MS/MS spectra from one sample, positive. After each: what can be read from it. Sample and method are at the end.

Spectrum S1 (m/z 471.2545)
strong (>30%): 186.0847 215.1380 [C10H19N2O3+]
medium (5-30%): 110.0710 [C5H8N3+] 129.0658 [C5H9N2O2+] 129.1001 141.0641 155.0808 [C7H11N2O2+] 161.1801 169.1343 [C9H17N2O+] 187.0891 212.1077 [C14H14NO+] 214.9933 216.1354 226.1162 226.1516 [C6H20N5O4+] 229.1285 [C9H17N4O3+] 314.1086 [C11H16N5O6+] 439.2358
Call: Ion formula probably C20H35N6O7+. This spectrum alone may not be enough to confirm it. (p = 0.53). RT 2.4 min.

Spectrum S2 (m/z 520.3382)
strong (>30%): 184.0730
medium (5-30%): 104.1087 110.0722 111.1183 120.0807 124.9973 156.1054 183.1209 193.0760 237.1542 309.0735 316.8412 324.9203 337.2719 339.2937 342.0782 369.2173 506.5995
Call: Ion formula probably C26H51NO7P+. RT 4.8 min.

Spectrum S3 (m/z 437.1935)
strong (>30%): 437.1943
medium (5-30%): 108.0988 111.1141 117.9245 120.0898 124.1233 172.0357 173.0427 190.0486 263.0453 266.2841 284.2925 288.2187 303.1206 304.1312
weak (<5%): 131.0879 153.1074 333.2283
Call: Ion formula probably C24H30NaO6+. RT 5.6 min.

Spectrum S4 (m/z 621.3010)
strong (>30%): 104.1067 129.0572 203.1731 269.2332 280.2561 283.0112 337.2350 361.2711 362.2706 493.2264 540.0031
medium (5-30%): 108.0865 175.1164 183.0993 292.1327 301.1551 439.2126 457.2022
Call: Low-mass fragments fit 104.1067 C5H14NO+. RT 5.7 min.

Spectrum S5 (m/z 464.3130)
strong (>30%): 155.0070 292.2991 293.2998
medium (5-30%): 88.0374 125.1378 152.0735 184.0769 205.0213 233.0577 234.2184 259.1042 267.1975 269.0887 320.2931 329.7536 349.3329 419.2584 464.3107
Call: Ion formula probably C23H47NO6P+. A better scan would help confirm this. RT 6.4 min.

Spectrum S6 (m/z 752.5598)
strong (>30%): 184.0723
medium (5-30%): 146.9788 155.0147 160.1146 177.1639 [C13H21+] 185.0760 186.0710 307.2948 337.2720 [C21H37O3+] 339.2934 [C24H37N+•] 361.2697 363.2845 364.2595 [C18H39NO4P+] 368.1986 389.3036 [C25H41O3+] 392.2898 [C20H43NO4P+] 613.5625 697.4833
Call: Ion formula probably C43H79NO7P+. (p = 0.74). RT 7.1 min.

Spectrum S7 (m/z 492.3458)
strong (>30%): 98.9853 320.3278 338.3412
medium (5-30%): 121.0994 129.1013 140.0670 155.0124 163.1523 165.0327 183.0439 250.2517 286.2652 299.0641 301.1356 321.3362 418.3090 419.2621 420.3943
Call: Ion formula probably C25H51NO6P+. A better scan would help confirm this. RT 7.1 min.

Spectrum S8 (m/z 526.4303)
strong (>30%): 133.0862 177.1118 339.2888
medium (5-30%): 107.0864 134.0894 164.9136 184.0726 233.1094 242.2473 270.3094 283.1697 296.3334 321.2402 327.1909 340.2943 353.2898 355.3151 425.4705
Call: Low-mass fragments fit 133.0862 C6H13O3+, 107.0864 C8H11+. RT 7.1 min.

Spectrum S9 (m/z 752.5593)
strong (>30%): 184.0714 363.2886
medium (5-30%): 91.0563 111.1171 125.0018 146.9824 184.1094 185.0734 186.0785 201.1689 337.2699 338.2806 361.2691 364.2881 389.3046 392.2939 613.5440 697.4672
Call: Ion formula probably C43H79NO7P+. RT 7.2 min.

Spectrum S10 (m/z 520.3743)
strong (>30%): 348.3611 [C24H46N+] 349.3690 366.3736 [C24H48NO+]
medium (5-30%): 96.0917 98.9872 104.1106 119.0909 142.0263 [C2H9NO4P+] 151.1121 [C10H15O+] 155.0083 163.1471 [C12H19+] 184.0740 203.0739 350.3449 367.3753 446.3344 464.3715 464.4871
Call: Probably LPE O-22:2, C27H54NO6P, as [M+H]+. (p = 0.81). RT 7.8 min.

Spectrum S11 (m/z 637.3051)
strong (>30%): 525.1728 581.2412
medium (5-30%): 107.0865 133.0776 184.0773 274.3315 277.7993 301.1448 337.0264 354.2995 393.0863 435.3889 469.1115 504.3921 526.1788 577.4508 581.3503 582.2467
Call: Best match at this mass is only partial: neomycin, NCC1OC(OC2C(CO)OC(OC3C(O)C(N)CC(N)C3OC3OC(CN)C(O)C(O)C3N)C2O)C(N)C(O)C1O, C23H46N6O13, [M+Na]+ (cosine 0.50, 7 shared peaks). Precursor loses C4H8 to 581.2412. RT 7.9 min.

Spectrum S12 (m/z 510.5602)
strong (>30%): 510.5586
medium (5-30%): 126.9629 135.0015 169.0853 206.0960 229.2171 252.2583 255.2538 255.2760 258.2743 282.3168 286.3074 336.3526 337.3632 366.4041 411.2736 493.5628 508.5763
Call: Ion formula probably C34H72NO+. RT 7.9 min.

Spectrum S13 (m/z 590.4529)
strong (>30%): 104.1075 [C5H14NO+] 590.4537 [precursor]
medium (5-30%): 98.9830 [H4O4P+] 105.1117 125.0020 135.1149 161.0941 184.0713 205.1123 249.1829 258.2791 [C16H36NO+] 264.1971 [C16H26NO2+] 274.2651 279.1223 297.1687 390.3972 525.1222 574.4063
Call: Ion formula probably C32H65NO6P+. Likely class: Glycerophospholipids. (p = 0.55). RT 8.2 min.

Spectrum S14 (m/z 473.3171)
strong (>30%): 305.1277 [C17H22O3P+] 361.1906 [C21H30O3P+]
medium (5-30%): 96.0897 130.0409 148.9354 150.0996 165.1717 192.9353 249.0656 [C13H14O3P+] 257.1820 305.1792 306.1359 [C17H23O3P+•] 342.9982 361.2440 362.1965 363.1872 364.2158 417.2560 [C25H38O3P+ (C4H8 lost)]
Call: Likely formula C29H45O3P ([M+H]+, ion C29H46O3P+). Likely class: Benzene and substituted derivatives. (p = 0.88). RT 8.7 min.
Chance of each structure for C29H45O3P [M+H]+: CC(C)(C)c1ccc(OP(C)(=O)Oc2ccc(C(C)(C)C)cc2C(C)(C)C)c(C(C)(C)C)c1: 0.25; bis(2,4-ditert-butylphenyl) methyl phosphite, COP(Oc1ccc(C(C)(C)C)cc1C(C)(C)C)Oc1ccc(C(C)(C)C)cc1C(C)(C)C: 0.14; Cc1cc(C(C)(C)C)c(OP(O)Oc2ccc(C(C)(C)C)cc2C(C)(C)C)c(C(C)(C)C)c1: 0.11; none of these: 0.50

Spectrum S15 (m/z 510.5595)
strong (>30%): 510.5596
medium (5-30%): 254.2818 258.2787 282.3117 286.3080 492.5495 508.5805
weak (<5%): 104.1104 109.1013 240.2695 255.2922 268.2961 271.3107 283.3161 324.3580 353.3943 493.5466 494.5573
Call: Ion formula probably C34H72NO+. RT 9.1 min.

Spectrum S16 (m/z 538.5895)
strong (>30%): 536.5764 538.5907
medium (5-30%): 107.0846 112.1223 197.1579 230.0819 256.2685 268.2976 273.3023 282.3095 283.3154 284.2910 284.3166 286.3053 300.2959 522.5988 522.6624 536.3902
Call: Ion formula probably C36H76NO+. A better scan would help confirm this. RT 9.2 min.

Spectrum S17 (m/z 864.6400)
strong (>30%): 522.5246 [C34H68NO2+] 540.5345 [C34H70NO3+] 541.5394
medium (5-30%): 117.0715 184.0715 259.1370 303.2450 453.3358 [C30H45O3+] 482.5262 [C32H68NO+] 494.5598 495.5708 523.5237 524.5230 542.2982 542.5529 [C34H72NO3+] 543.5348 [C34H71O4+] 605.5522 [C39H73O4+] 806.5680
Call: Likely formula C46H89NO13 ([M+H]+, ion C46H90NO13+). Likely class: Sphingolipids. (p = 0.94). RT 9.9 min.

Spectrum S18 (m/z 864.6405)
strong (>30%): 522.5262 [C34H68NO2+] 540.5336 [C34H70NO3+] 541.5376
medium (5-30%): 145.0531 184.0723 207.9982 266.2836 [C18H36N+] 302.3034 [C18H40NO2+] 355.2846 [C21H39O4+] 413.2961 494.5669 [C34H72N+] 495.5673 496.5708 510.5545 523.5242 524.5380 [C34H70NO2+] 540.5969 542.5369
Call: Likely formula C46H89NO13 ([M+H]+, ion C46H90NO13+). Likely class: Sphingolipids. (p = 0.95). RT 9.9 min.

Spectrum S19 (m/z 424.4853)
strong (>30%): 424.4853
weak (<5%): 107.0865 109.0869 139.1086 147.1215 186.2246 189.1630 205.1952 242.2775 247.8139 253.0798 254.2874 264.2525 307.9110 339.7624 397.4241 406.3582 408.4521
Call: Ion formula probably C29H62N+. A better scan would help confirm this. RT 10.0 min.

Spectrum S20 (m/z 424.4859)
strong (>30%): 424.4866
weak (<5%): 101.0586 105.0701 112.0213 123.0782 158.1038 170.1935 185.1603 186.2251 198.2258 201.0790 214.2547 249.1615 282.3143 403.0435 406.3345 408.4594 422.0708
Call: Ion formula probably C29H62N+. A better scan would help confirm this. RT 10.1 min.

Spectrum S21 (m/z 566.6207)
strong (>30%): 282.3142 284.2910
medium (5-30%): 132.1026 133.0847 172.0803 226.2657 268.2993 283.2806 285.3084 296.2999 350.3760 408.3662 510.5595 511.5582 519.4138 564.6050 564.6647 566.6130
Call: Ion formula probably C38H80NO+. A better scan would help confirm this. Some main peaks are unassigned, so the spectrum may be mixed. RT 10.3 min.

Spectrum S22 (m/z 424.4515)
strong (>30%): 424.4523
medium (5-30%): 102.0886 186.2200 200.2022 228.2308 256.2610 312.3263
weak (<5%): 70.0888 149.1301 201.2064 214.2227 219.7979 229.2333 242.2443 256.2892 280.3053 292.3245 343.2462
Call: Ion formula probably C28H58NO+. A better scan would help confirm this. RT 10.8 min.

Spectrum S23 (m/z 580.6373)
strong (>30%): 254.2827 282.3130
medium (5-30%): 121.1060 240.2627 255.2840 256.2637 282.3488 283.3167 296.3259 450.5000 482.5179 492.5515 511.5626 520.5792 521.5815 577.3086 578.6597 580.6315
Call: Ion formula probably C39H82NO+. RT 11.2 min.

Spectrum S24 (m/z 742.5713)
strong (>30%): 184.0722
medium (5-30%): 146.9829 164.0068 174.9987 179.0237 185.0784 195.0065 293.2730 308.2907 467.5357 537.5166 552.5115 602.5083 604.5309 [C38H70NO4+] 605.5468 [C39H73O4+] 684.5017 703.4695 738.5557
Call: Probably PC O-34:3, C42H80NO7P, as [M+H]+. (p = 0.74). RT 11.3 min.

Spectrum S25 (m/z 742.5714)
strong (>30%): 184.0720
medium (5-30%): 123.1155 137.1346 146.9799 164.0075 185.0769 189.1465 281.2788 463.2259 466.5328 [C32H68N+] 601.5173 [C39H69O4+] 605.5489 [C39H73O4+] 606.5529 683.4979 [C39H72O7P+ (C3H9N lost)] 703.4681 739.7713
weak (<5%): 309.2798 [C20H37O2+] 403.3264
Call: Likely formula C42H80NO7P ([M+H]+, ion C42H81NO7P+). Likely class: Glycerophospholipids. (p = 0.75). RT 11.3 min.

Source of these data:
Species named by the depositors: Pseudomonas aeruginosa group
Instrument: maXis
Material: sputum (uncultured)
Health: cystic fibrosis
Data set: WinCF pH Experiments
MassIVE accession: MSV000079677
